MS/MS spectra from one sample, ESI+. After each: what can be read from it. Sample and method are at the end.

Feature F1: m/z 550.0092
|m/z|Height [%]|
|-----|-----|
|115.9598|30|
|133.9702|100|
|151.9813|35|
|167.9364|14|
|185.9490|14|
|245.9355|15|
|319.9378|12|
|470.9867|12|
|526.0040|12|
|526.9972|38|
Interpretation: Reads as inorganic or metal-containing ion. This scan alone may not settle the call. (p = 0.78). Retention 677 s.

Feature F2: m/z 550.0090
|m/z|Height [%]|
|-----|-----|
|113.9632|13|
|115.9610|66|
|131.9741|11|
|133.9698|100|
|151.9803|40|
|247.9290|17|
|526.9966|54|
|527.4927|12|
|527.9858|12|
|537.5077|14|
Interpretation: Reads as inorganic or metal-containing ion. This scan alone may not settle the call. (p = 0.78). Retention 678 s.

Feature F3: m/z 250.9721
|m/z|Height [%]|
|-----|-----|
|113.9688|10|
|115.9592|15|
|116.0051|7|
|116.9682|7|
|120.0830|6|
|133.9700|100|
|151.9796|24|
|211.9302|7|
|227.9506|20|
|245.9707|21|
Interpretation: Reads as inorganic or metal-containing ion. (p = 0.80). Retention 678 s.

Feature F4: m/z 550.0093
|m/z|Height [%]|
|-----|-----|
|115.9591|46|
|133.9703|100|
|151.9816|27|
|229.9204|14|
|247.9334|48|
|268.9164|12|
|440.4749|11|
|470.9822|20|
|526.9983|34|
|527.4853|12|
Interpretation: Reads as inorganic or metal-containing ion. This scan alone may not settle the call. (p = 0.78). Retention 679 s.

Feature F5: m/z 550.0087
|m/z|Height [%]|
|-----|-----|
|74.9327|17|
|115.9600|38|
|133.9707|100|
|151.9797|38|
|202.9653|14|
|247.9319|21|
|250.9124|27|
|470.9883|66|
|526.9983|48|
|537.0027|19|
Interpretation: Reads as inorganic or metal-containing ion. This scan alone may not settle the call. (p = 0.78). Retention 679 s.

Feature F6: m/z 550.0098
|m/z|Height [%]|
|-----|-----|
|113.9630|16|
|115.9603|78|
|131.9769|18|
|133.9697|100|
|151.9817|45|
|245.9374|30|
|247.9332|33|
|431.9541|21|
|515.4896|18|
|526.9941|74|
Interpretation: Reads as inorganic or metal-containing ion. This scan alone may not settle the call. (p = 0.56). Retention 680 s.

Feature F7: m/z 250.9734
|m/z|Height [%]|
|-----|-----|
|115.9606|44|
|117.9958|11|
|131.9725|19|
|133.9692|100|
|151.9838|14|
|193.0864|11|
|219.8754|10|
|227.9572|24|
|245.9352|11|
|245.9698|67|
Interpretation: Reads as inorganic or metal-containing ion. This scan alone may not settle the call. (p = 0.78). Retention 680 s.

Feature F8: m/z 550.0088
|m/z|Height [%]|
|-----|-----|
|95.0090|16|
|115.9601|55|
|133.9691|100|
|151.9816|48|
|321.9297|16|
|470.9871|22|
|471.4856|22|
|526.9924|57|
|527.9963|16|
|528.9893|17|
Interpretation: Reads as inorganic or metal-containing ion. This scan alone may not settle the call. (p = 0.72). Retention 680 s.

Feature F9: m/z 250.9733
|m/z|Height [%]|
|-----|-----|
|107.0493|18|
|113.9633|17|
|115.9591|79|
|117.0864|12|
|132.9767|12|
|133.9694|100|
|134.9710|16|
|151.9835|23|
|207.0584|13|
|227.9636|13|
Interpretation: Reads as inorganic or metal-containing ion. (p = 0.80). Retention 681 s.

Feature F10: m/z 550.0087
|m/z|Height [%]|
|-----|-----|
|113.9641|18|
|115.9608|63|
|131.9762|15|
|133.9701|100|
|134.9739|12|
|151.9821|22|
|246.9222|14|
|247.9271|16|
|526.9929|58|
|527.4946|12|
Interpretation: Reads as inorganic or metal-containing ion. This scan alone may not settle the call. (p = 0.69). Retention 681 s.

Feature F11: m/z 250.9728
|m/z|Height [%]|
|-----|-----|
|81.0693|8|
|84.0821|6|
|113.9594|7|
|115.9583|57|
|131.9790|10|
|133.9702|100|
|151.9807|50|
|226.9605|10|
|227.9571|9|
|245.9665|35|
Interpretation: Reads as inorganic or metal-containing ion. (p = 0.80). Retention 683 s.

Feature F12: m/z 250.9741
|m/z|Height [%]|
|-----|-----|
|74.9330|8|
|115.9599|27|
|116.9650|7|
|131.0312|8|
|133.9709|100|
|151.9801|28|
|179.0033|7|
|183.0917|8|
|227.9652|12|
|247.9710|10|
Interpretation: Reads as inorganic or metal-containing ion. (p = 0.80). Retention 684 s.

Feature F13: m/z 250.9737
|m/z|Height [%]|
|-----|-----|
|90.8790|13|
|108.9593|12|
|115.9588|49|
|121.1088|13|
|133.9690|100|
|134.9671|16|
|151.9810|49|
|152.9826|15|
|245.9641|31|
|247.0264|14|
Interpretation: Reads as inorganic or metal-containing ion. (p = 0.80). Retention 685 s.

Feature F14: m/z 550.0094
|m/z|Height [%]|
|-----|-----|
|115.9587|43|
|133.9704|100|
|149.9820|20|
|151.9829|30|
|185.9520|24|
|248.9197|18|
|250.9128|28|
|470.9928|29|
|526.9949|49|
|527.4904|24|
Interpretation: Reads as inorganic or metal-containing ion. This scan alone may not settle the call. (p = 0.68). Retention 685 s.

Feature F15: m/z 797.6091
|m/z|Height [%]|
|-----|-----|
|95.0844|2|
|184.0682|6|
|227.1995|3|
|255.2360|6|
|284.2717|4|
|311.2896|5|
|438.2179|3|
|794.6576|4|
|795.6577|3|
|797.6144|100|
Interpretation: Tentative composition C44H86NaO10+. This ion alone may not settle the call. Retention 701 s.

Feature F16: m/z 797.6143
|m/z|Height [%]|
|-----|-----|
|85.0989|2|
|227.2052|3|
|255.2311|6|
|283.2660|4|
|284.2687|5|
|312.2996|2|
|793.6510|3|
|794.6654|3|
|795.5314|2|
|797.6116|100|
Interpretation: Tentative composition C44H86NaO10+. This ion alone may not settle the call. Retention 703 s.

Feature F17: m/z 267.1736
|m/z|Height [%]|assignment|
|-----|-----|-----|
|98.9840|100|H4O4P+|
|116.9954|17||
|117.0896|11||
|126.9781|6||
|151.1081|8||
|155.0494|6||
|155.1078|7||
|175.0158|7||
|196.0670|5||
|250.1743|5||
Interpretation: C12H28O4P+; most likely C12H27O4P as [M+H]+. No structure assigned. Likely class: Organic phosphoric acids and derivatives. This scan alone may not settle the call. (p = 0.89). Retention 706 s.
Structure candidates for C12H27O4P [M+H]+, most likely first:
Tributyl phosphate, CCCCOP(=O)(OCCCC)OCCCC: 0.31
Triisobutyl phosphate, CC(C)COP(=O)(OCC(C)C)OCC(C)C: 0.03
something else: 0.66

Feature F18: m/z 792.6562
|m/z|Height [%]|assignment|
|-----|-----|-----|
|184.0670|5||
|227.1998|46|C14H27O2+|
|228.2036|5||
|255.2322|100|C16H31O2+|
|256.2351|12||
|283.2634|79|C18H35O2+|
|284.2697|23||
|285.2696|6||
|311.2935|32|C20H39O2+|
|792.6575|49|precursor|
Interpretation: [M+NH4]+ of C44H86O10; a weak lead is CCCCCCCCCCCCCCCCCC(=O)OCCOCCOCCOCCOCCOCCOCCOC(=O)CCCCCCCCCCC or something close to it. Likely class: Glycerolipids. (p = 0.52). Retention 707 s.
Structure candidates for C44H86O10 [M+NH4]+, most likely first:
CCCCCCCCCCCCCCCCCC(=O)OCCOCCOCCOCCOCCOCCOCCOC(=O)CCCCCCCCCCC: 0.34
something else: 0.66

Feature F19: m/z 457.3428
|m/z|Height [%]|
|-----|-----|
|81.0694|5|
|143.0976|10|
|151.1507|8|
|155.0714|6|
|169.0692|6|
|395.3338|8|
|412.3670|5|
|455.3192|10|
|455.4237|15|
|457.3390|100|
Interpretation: Tentative composition C24H51NaO4P+. This ion alone may not settle the call. Retention 717 s.

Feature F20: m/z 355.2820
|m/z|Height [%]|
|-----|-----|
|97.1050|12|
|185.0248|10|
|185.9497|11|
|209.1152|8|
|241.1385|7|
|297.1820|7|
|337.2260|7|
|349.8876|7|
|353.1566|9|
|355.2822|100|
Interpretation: Tentative composition C21H39O4+. This scan alone may not settle the call. Retention 720 s.

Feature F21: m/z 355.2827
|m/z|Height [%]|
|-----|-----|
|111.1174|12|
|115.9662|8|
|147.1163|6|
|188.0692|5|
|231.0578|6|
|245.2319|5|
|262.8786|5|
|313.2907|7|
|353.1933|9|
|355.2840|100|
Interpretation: Tentative composition C21H39O4+. This scan alone may not settle the call. Retention 721 s.

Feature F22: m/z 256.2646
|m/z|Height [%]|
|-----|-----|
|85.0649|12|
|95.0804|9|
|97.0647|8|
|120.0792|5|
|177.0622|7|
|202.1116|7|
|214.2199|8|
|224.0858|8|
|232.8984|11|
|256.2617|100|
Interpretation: Tentative composition C16H34NO+. This scan alone may not settle the call. Retention 730 s.

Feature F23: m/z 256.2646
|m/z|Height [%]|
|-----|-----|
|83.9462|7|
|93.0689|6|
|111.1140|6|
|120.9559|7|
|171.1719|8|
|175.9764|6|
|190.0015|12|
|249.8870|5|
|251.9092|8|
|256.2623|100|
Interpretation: Tentative composition C16H34NO+. This scan alone may not settle the call. Retention 730 s.

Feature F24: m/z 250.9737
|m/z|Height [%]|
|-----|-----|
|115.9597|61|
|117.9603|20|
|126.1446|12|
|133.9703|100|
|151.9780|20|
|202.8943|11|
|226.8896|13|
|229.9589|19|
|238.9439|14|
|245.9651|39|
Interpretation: Reads as inorganic or metal-containing ion. This scan alone may not settle the call. (p = 0.78). Retention 737 s.

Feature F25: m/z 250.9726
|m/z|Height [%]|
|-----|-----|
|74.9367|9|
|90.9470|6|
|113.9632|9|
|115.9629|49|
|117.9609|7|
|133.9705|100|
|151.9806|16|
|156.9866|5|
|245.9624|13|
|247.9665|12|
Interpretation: Reads as inorganic or metal-containing ion. (p = 0.80). Retention 738 s.

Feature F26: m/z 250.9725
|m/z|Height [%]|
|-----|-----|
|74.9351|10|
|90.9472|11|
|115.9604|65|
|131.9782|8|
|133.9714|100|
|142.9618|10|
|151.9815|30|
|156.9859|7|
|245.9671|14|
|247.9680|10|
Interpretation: Reads as inorganic or metal-containing ion. (p = 0.80). Retention 739 s.

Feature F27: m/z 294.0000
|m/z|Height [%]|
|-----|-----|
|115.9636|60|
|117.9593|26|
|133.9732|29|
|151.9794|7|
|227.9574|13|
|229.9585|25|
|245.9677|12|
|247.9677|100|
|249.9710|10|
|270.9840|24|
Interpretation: Reads as inorganic or metal-containing ion. (p = 0.80). Retention 739 s.

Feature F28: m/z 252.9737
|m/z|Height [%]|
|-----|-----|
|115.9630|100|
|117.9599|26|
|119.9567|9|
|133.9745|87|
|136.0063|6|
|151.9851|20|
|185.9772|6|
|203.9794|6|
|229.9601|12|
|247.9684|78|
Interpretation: Reads as inorganic or metal-containing ion. (p = 0.80). Retention 740 s.

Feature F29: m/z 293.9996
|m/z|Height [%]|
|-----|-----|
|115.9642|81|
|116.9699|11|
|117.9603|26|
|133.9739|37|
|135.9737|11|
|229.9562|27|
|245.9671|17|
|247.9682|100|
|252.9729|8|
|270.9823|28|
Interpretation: Reads as inorganic or metal-containing ion. (p = 0.80). Retention 740 s.

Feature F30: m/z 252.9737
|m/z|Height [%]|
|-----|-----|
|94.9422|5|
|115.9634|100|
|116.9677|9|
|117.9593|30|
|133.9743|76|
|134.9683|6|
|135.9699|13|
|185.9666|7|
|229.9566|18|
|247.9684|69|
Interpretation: Reads as inorganic or metal-containing ion. (p = 0.80). Retention 741 s.

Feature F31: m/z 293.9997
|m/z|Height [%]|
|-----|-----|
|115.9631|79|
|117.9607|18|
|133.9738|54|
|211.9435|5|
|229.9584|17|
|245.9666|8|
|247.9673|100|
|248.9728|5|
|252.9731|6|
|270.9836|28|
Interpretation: Reads as inorganic or metal-containing ion. (p = 0.80). Retention 741 s.

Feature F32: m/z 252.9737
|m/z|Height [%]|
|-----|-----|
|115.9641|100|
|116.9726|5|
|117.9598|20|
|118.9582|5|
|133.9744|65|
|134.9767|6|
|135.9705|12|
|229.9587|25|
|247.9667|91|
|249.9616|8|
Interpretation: Reads as inorganic or metal-containing ion. (p = 0.80). Retention 742 s.

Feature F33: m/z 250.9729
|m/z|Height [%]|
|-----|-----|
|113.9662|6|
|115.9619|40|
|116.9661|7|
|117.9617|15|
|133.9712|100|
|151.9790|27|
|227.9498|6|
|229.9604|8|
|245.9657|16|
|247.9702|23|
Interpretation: Reads as inorganic or metal-containing ion. This scan alone may not settle the call. (p = 0.78). Retention 743 s.

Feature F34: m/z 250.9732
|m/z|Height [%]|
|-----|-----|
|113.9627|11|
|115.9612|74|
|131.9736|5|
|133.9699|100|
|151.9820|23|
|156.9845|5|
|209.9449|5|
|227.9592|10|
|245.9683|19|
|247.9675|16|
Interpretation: Reads as inorganic or metal-containing ion. (p = 0.80). Retention 745 s.

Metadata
Acquired on: maXis
Method: RP C18 LC-MS/MS positive, maXis qTOF
Run type: blank
Title: AMG 500 antibiotics 09222016
